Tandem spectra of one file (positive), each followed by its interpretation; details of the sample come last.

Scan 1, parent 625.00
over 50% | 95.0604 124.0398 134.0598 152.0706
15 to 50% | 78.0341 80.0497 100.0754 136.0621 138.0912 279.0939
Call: Reads as inorganic or metal-containing ion. This scan alone may not settle the call. (p = 0.78). Observed at 0.7 min.

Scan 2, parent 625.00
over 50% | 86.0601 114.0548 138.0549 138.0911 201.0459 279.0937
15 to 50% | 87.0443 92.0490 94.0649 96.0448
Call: Reads as inorganic or metal-containing ion. This scan alone may not settle the call. (p = 0.78). Observed at 0.6 min.

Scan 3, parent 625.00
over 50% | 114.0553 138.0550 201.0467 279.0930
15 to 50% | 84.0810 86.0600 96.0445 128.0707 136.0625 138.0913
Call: Reads as inorganic or metal-containing ion. This scan alone may not settle the call. (p = 0.78). Observed at 0.6 min.

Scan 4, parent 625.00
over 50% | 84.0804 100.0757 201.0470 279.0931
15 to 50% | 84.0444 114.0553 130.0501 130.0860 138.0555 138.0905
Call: Reads as inorganic or metal-containing ion. This scan alone may not settle the call. (p = 0.78). Observed at 0.7 min.

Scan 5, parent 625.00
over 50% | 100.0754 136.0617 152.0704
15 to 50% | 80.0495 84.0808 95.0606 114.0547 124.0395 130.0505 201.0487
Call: Reads as inorganic or metal-containing ion. This scan alone may not settle the call. (p = 0.78). Observed at 0.7 min.

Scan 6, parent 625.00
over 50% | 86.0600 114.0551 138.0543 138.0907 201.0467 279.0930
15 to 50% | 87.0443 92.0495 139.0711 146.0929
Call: Reads as inorganic or metal-containing ion. This scan alone may not settle the call. (p = 0.78). Observed at 0.6 min.

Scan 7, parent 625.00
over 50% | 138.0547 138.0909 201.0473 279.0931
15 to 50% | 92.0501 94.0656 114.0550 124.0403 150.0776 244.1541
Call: Reads as inorganic or metal-containing ion. This scan alone may not settle the call. (p = 0.78). Observed at 0.6 min.

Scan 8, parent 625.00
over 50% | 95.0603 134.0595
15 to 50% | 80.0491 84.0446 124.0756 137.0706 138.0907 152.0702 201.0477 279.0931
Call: Reads as inorganic or metal-containing ion. This scan alone may not settle the call. (p = 0.78). Observed at 0.7 min.

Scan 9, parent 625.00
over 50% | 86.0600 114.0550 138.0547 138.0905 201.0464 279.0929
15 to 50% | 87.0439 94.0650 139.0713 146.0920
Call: Reads as inorganic or metal-containing ion. This scan alone may not settle the call. (p = 0.78). Observed at 0.6 min.

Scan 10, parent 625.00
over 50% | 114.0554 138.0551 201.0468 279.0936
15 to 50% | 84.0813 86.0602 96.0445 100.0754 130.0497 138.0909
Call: Reads as inorganic or metal-containing ion. This scan alone may not settle the call. (p = 0.78). Observed at 0.6 min.

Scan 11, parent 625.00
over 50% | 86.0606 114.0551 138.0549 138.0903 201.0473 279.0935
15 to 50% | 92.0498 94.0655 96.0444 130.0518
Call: Reads as inorganic or metal-containing ion. This scan alone may not settle the call. (p = 0.78). Observed at 0.6 min.

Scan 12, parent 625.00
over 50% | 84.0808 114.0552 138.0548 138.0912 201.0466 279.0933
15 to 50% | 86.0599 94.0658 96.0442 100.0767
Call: Reads as inorganic or metal-containing ion. This scan alone may not settle the call. (p = 0.78). Observed at 0.7 min.

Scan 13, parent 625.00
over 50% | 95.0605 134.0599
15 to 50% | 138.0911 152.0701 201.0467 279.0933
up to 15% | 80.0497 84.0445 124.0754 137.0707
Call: Reads as inorganic or metal-containing ion. This scan alone may not settle the call. (p = 0.78). Observed at 0.7 min.

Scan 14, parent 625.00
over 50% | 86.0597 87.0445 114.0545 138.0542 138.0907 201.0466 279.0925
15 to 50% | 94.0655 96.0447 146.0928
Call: Reads as inorganic or metal-containing ion. This scan alone may not settle the call. (p = 0.78). Observed at 0.6 min.

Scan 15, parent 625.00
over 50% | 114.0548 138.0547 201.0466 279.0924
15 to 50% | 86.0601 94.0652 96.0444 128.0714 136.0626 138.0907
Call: Reads as inorganic or metal-containing ion. This scan alone may not settle the call. (p = 0.78). Observed at 0.6 min.

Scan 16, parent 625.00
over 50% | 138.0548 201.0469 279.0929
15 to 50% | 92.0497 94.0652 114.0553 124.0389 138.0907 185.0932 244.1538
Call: Reads as inorganic or metal-containing ion. This scan alone may not settle the call. (p = 0.78). Observed at 0.6 min.

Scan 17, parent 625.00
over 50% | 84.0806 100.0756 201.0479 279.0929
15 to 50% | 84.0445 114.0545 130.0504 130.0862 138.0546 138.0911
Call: Reads as inorganic or metal-containing ion. This scan alone may not settle the call. (p = 0.78). Observed at 0.7 min.

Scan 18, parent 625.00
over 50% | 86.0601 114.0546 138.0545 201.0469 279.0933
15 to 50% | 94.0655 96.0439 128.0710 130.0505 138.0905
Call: Reads as inorganic or metal-containing ion. This scan alone may not settle the call. (p = 0.78). Observed at 0.6 min.

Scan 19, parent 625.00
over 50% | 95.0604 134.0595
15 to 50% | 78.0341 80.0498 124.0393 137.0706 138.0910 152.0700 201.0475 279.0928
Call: Reads as inorganic or metal-containing ion. This scan alone may not settle the call. (p = 0.78). Observed at 0.7 min.

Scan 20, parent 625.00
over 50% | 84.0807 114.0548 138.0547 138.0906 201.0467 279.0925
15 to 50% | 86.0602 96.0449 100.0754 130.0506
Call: Reads as inorganic or metal-containing ion. This scan alone may not settle the call. (p = 0.78). Observed at 0.7 min.

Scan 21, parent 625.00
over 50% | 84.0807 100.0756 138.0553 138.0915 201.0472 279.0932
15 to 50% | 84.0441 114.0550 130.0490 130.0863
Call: Reads as inorganic or metal-containing ion. This scan alone may not settle the call. (p = 0.78). Observed at 0.7 min.

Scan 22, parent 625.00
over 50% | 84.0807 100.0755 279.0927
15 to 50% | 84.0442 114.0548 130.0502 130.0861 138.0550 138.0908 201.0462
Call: Reads as inorganic or metal-containing ion. This scan alone may not settle the call. (p = 0.78). Observed at 0.7 min.

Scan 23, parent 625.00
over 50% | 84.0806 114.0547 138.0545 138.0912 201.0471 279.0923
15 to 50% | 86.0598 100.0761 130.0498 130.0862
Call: Reads as inorganic or metal-containing ion. This scan alone may not settle the call. (p = 0.78). Observed at 0.7 min.

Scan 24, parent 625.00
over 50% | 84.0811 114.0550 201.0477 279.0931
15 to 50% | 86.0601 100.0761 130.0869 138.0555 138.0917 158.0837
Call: Reads as inorganic or metal-containing ion. This scan alone may not settle the call. (p = 0.78). Observed at 0.7 min.

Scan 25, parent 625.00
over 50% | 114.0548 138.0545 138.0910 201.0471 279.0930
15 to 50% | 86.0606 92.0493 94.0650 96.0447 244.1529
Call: Reads as inorganic or metal-containing ion. This scan alone may not settle the call. (p = 0.78). Observed at 0.6 min.

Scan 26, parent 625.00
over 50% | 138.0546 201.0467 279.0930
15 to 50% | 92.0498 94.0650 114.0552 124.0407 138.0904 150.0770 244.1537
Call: Reads as inorganic or metal-containing ion. This scan alone may not settle the call. (p = 0.78). Observed at 0.6 min.

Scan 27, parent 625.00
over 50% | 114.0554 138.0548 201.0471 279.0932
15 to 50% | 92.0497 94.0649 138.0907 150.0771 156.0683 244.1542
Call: Reads as inorganic or metal-containing ion. This scan alone may not settle the call. (p = 0.78). Observed at 0.6 min.

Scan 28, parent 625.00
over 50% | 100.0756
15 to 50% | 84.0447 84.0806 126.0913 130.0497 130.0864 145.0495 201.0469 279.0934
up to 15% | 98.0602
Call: Reads as inorganic or metal-containing ion. This scan alone may not settle the call. (p = 0.78). Observed at 0.7 min.

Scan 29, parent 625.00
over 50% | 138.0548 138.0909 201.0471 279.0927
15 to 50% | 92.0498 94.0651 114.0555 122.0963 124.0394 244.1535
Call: Reads as inorganic or metal-containing ion. This scan alone may not settle the call. (p = 0.78). Observed at 0.6 min.

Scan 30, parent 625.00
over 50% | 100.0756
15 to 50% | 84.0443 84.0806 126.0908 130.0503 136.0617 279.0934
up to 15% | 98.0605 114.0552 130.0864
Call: Reads as inorganic or metal-containing ion. This scan alone may not settle the call. (p = 0.78). Observed at 0.7 min.

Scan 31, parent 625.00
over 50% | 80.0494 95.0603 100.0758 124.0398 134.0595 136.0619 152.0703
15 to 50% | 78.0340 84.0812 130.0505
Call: Reads as inorganic or metal-containing ion. This scan alone may not settle the call. (p = 0.78). Observed at 0.7 min.

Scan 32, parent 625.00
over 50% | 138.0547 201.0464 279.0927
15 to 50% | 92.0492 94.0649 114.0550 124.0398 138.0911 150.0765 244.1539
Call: Reads as inorganic or metal-containing ion. This scan alone may not settle the call. (p = 0.78). Observed at 0.6 min.

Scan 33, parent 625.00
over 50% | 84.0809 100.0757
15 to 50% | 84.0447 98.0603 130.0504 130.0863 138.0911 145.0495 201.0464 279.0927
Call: Reads as inorganic or metal-containing ion. This scan alone may not settle the call. (p = 0.78). Observed at 0.7 min.

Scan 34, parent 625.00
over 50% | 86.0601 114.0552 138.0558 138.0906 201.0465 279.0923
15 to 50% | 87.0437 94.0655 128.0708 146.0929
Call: Reads as inorganic or metal-containing ion. This scan alone may not settle the call. (p = 0.78). Observed at 0.6 min.

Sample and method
Source given for the study: cover crops
Preparation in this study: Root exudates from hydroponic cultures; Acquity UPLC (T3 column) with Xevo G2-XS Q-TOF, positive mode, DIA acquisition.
Material: root exudate
Setting: hydroponic
Method: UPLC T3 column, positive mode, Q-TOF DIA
Data set: CoverCrop RootExudates LCMS/MS DIA
